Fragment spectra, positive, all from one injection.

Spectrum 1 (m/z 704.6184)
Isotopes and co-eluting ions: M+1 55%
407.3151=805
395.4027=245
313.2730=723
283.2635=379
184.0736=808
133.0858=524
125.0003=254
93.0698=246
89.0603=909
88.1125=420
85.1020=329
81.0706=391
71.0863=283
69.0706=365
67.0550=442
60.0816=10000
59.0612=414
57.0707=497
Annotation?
Formula candidates: C44H82NO5+ 0.83. If C44H82NO5+: fragments: 407.3151 C25H43O4+, 313.2730 C19H37O3+, 67.0550 C5H7+, 57.0707 C4H9+. Retention 13.5 min. CE 40.

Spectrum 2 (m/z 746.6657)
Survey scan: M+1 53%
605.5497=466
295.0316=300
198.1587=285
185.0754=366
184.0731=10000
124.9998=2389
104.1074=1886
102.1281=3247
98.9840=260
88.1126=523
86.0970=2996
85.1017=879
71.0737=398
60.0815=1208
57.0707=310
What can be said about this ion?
Low-mass fragments fit 104.1074 C5H14NO+, 102.1281 C6H16N+, 88.1126 C5H14N+, 86.0970 C5H12N+, 85.1017 C6H13+, 60.0815 C3H10N+. Possible markers: 104.1074 (choline). Retention 13.5 min. CE 40.

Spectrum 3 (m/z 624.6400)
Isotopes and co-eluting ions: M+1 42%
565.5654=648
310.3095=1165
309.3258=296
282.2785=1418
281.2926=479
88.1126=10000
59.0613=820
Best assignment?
Low-mass fragments fit 88.1126 C5H14N+, 59.0613 C2H7N2+. Formula candidates: C44H82N+ 0.20. Retention 13.5 min. CE 40.

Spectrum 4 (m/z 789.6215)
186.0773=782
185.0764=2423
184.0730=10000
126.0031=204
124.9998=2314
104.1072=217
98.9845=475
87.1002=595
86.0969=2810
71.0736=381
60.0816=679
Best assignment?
Probably PC 36:1, C44H86NO8P, as [M+H]+. What was isolated is the M+1 isotope of that ion. The spectrum may be mixed. Retention 13.5 min. CE 40.

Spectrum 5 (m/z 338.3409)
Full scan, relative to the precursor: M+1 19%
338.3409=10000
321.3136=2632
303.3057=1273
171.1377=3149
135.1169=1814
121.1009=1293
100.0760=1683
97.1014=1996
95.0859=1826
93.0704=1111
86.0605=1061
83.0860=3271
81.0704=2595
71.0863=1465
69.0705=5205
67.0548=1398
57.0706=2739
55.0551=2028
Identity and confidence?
Probably FA 22:1 amide, C22H43NO, as [M+H]+. Retention 13.5 min. CE 40.
Fragment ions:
- 55.0551 C4H7+
- 57.0706 C4H9+
- 67.0548 C5H7+
- 69.0705 C5H9+
- 71.0863 C5H11+
- 81.0704 C6H9+
- 83.0860 C6H11+
- 86.0605 C4H8NO+
- 93.0704 C7H9+
- 95.0859 C7H11+
- 97.1014 C7H13+
- 100.0760 C5H10NO+
- 121.1009 C9H13+
- 135.1169 C10H15+
- 303.3057 C22H39+ (H2O + NH3 lost)
- 338.3409 C22H44NO+ precursor

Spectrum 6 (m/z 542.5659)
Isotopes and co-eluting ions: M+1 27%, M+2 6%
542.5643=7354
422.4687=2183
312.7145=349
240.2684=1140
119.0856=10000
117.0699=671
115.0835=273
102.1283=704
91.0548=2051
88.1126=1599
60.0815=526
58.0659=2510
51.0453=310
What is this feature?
Best ion formula, uncertain: C38H72N+. Likely class: Benzene and substituted derivatives. Retention 13.5 min. CE 40.
Fragment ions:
- 58.0659 C3H8N+
- 60.0815 C3H10N+
- 88.1126 C5H14N+
- 91.0548 C7H7+
- 102.1283 C6H16N+
- 117.0699 C9H9+
- 119.0856 C9H11+
- 240.2684 C16H34N+
- 542.5643 C38H72N+ precursor

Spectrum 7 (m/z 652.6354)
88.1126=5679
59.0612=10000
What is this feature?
Low-mass fragments fit 88.1126 C5H14N+, 59.0612 C2H7N2+. The spectrum may be mixed. Retention 13.6 min. CE 40.

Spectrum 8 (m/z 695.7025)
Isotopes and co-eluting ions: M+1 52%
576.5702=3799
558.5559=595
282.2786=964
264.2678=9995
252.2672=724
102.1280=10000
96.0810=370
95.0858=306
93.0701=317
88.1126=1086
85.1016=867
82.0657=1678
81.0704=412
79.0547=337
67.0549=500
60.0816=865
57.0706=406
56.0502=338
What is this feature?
Low-mass fragments fit 102.1280 C6H16N+, 88.1126 C5H14N+, 85.1016 C6H13+, 82.0657 C5H8N+, 67.0549 C5H7+, 60.0816 C3H10N+. Formula candidates: C44H91N2O3+ 0.25. Retention 13.6 min. CE 40.

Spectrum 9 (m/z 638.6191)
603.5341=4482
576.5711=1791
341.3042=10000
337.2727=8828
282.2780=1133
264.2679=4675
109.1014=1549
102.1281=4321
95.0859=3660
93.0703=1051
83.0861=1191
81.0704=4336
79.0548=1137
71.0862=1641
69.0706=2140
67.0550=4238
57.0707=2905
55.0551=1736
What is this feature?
Low-mass fragments fit 109.1014 C8H13+, 102.1281 C6H16N+, 95.0859 C7H11+, 93.0703 C7H9+, 83.0861 C6H11+, 81.0704 C6H9+, 79.0548 C6H7+, 71.0862 C5H11+, 69.0706 C5H9+, 67.0550 C5H7+, 57.0707 C4H9+, 55.0551 C4H7+. The spectrum may be mixed. Retention 13.6 min. CE 40.

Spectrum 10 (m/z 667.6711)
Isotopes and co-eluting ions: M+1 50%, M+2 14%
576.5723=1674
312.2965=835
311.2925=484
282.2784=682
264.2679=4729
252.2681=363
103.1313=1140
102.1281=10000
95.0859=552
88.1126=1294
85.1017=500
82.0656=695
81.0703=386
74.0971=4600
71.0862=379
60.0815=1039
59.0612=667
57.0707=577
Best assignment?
Low-mass fragments fit 102.1281 C6H16N+, 95.0859 C7H11+, 88.1126 C5H14N+, 85.1017 C6H13+, 82.0656 C5H8N+, 74.0971 C4H12N+, 60.0815 C3H10N+, 59.0612 C2H7N2+, 57.0707 C4H9+. Formula candidates: C42H87N2O3+ 0.49. Retention 13.6 min. CE 40.

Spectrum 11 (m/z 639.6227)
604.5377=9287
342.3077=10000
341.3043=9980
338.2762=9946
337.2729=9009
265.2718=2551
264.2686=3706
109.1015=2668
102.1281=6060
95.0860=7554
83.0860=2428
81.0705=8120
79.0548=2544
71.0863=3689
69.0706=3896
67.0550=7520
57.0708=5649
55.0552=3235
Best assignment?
Low-mass fragments fit 109.1015 C8H13+, 102.1281 C6H16N+, 95.0860 C7H11+, 83.0860 C6H11+, 81.0705 C6H9+, 79.0548 C6H7+, 71.0863 C5H11+, 69.0706 C5H9+, 67.0550 C5H7+, 57.0708 C4H9+, 55.0552 C4H7+. The spectrum may be mixed. Retention 13.6 min. CE 40.

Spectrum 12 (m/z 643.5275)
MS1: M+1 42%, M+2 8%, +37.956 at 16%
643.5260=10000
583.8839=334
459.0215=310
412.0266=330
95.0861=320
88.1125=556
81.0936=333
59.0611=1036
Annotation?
Composition C39H72NaO5+; not identified further. This ion alone may not settle the call. Retention 13.6 min. CE 40.

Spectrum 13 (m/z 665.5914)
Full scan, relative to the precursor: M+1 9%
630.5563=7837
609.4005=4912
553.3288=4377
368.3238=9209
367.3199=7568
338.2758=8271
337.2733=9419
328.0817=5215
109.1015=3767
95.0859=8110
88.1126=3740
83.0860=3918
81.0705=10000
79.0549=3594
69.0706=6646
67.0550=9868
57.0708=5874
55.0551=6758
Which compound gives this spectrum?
Composition C41H78NO5+; not identified further. What was isolated is the M+1 isotope of that ion. Retention 13.6 min. CE 40.

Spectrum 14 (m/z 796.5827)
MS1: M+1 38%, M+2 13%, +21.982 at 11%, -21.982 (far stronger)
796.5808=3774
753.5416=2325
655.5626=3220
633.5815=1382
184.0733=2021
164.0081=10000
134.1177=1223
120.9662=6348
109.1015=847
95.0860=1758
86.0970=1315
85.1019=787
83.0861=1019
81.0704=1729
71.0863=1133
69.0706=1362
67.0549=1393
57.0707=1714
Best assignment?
Best ion formula, uncertain: C43H84NNaO8P+. Retention 13.6 min. CE 40.
Fragment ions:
- 57.0707 C4H9+
- 67.0549 C5H7+
- 69.0706 C5H9+
- 71.0863 C5H11+
- 81.0704 C6H9+
- 83.0861 C6H11+
- 85.1019 C6H13+
- 86.0970 C5H12N+
- 95.0860 C7H11+
- 109.1015 C8H13+
- 134.1177 C6H16NO2+
- 164.0081 C2H8NNaO4P+
- 655.5626 C41H76NaO4+
- 753.5416 C41H79NaO8P+ (C2H5N lost)
- 796.5808 C43H84NNaO8P+ precursor

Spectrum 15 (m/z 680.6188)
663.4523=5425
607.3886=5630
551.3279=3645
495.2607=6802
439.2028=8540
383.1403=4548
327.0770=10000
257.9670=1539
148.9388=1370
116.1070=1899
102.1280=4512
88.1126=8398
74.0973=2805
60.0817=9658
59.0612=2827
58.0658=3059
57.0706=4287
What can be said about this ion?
Best ion formula, uncertain: C42H82NO5+. This spectrum alone may not be enough to confirm it. Some main peaks are unassigned, so the spectrum may be mixed. The spectrum may be mixed. Retention 13.6 min. CE 40.

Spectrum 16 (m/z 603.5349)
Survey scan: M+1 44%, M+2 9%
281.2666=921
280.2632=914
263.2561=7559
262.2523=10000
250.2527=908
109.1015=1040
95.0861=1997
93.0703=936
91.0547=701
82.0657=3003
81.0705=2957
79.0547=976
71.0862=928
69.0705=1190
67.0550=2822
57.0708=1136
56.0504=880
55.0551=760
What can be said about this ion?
Best ion formula, uncertain: C39H71O4+. This spectrum alone may not be enough to confirm it. Some main peaks are unassigned, so the spectrum may be mixed. Retention 13.6 min. CE 40.

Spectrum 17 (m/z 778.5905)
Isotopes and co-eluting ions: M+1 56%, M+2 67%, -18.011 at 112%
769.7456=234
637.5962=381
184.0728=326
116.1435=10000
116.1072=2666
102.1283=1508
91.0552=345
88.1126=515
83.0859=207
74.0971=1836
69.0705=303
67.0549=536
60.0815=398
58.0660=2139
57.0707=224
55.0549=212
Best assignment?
Low-mass fragments fit 116.1435 C7H18N+, 102.1283 C6H16N+, 88.1126 C5H14N+, 74.0971 C4H12N+, 67.0549 C5H7+, 58.0660 C3H8N+. Retention 13.6 min. CE 40.

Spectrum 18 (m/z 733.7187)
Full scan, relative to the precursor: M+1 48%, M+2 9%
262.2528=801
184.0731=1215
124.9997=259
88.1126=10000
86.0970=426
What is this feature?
Formula candidates: C47H93N2O3+ 0.68. Top candidate: [M+H]+ of C47H92N2O3. If C47H93N2O3+: main product ions: 262.2528 C18H32N+, 88.1126 C5H14N+, 86.0970 C5H12N+. Retention 13.7 min. CE 40.

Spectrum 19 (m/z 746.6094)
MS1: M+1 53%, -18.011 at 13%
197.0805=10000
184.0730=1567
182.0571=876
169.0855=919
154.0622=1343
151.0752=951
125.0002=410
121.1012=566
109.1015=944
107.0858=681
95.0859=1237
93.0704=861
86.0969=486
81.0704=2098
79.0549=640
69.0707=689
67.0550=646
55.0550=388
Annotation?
[M+NH4]+ of C49H76O4; best candidate, uncertain: ubiquinol-8, COc1c(O)c(C)c(CC=C(C)CCC=C(C)CCC=C(C)CCC=C(C)CCC=C(C)CCC=C(C)CCC=C(C)CCC=C(C)C)c(O)c1OC. This scan alone may not settle the call. Retention 13.7 min. CE 40.
Chance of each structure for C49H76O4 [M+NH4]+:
- ubiquinol-8, COc1c(O)c(C)c(CC=C(C)CCC=C(C)CCC=C(C)CCC=C(C)CCC=C(C)CCC=C(C)CCC=C(C)CCC=C(C)C)c(O)c1OC, p=0.69
- none of these, p=0.31
Fragment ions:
- 67.0550 C5H7+
- 69.0707 C5H9+
- 79.0549 C6H7+
- 81.0704 C6H9+
- 93.0704 C7H9+
- 95.0859 C7H11+
- 107.0858 C8H11+
- 109.1015 C8H13+
- 121.1012 C9H13+
- 151.0752 C9H11O2+
- 154.0622 C8H10O3+•
- 169.0855 C9H13O3+
- 184.0730 C9H12O4+•
- 197.0805 C10H13O4+

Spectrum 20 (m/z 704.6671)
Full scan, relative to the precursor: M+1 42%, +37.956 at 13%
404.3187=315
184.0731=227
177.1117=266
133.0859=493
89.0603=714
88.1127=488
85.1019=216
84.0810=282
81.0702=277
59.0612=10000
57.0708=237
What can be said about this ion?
Low-mass fragments fit 89.0603 C4H9O2+, 59.0612 C2H7N2+. Retention 13.7 min. CE 40.

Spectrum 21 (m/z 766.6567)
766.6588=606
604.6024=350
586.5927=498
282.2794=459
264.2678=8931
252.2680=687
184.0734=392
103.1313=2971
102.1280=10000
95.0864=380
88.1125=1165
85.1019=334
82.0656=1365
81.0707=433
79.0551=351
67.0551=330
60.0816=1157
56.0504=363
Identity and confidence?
Probably HexCer 40:1;O2, C46H89NO8, as [M+H-H2O]+. The spectrum may be mixed. Retention 13.7 min. CE 40.
Fragment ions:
- 60.0816 C3H10N+
- 81.0707 C6H9+
- 82.0656 C5H8N+
- 88.1125 C5H14N+
- 102.1280 C6H16N+
- 252.2680 C17H34N+
- 282.2794 C18H36NO+
- 586.5927 C40H76NO+
- 766.6588 C46H88NO7+ precursor

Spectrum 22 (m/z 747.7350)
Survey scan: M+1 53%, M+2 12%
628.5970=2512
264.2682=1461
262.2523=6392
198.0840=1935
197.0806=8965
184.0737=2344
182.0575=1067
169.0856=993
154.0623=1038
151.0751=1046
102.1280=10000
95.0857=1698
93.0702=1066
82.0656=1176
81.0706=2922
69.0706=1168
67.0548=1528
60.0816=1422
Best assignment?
Low-mass fragments fit 102.1280 C6H16N+, 95.0857 C7H11+, 93.0702 C7H9+, 82.0656 C5H8N+, 81.0706 C6H9+, 69.0706 C5H9+, 67.0548 C5H7+, 60.0816 C3H10N+. Retention 13.7 min. CE 40.

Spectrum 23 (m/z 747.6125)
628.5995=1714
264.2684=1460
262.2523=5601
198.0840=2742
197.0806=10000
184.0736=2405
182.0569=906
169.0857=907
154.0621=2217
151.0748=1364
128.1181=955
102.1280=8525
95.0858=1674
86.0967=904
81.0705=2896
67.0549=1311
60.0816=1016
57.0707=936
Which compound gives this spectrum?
Best ion formula, uncertain: C49H80NO4+. What was isolated is the M+1 isotope of that ion. The spectrum may be mixed. Retention 13.7 min. CE 40.

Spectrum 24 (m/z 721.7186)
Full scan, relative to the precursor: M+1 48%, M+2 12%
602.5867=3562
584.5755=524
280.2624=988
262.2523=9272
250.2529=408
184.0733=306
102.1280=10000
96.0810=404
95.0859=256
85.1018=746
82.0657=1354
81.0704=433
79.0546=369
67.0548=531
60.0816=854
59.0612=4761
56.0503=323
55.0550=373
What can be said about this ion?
Low-mass fragments fit 102.1280 C6H16N+, 85.1018 C6H13+, 82.0657 C5H8N+, 67.0548 C5H7+, 60.0816 C3H10N+, 59.0612 C2H7N2+. Formula candidates: C46H93N2O3+ 0.23. Retention 13.7 min. CE 40.

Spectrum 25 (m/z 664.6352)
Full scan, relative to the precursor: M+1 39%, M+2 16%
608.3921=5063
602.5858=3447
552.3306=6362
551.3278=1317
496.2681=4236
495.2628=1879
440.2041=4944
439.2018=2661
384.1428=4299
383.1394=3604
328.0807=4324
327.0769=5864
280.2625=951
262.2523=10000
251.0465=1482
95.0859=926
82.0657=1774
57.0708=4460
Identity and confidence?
Low-mass fragments fit 95.0859 C7H11+, 82.0657 C5H8N+, 57.0708 C4H9+. Retention 13.7 min. CE 40.

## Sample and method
Species: Mus musculus
Mass spectrometer: Thermo Q Exactive Plus Orbitrap
Material: heart
Treatment: sham surgery (control)
Genotype: Fgf21 floxed control (wild type)
Time: 3 days post-surgery
Method: positive ion mode, reversed phase C18
Sample: timepoint: 3 Days
Data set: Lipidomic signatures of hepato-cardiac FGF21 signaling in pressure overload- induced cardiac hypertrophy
